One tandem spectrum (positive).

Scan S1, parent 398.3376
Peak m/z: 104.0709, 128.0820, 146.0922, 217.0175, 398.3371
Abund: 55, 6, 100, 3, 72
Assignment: By mass alone: 128.0820 C5H10N3O+, 104.0709 C4H10NO2+. No confident formula. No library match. Observed at 346 s.

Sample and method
Sample origin: Homo sapiens
Mass spectrometer: Q-Exactive MS
Study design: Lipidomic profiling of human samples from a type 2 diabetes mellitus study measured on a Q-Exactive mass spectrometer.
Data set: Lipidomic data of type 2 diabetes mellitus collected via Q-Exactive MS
Tags: metabolomics
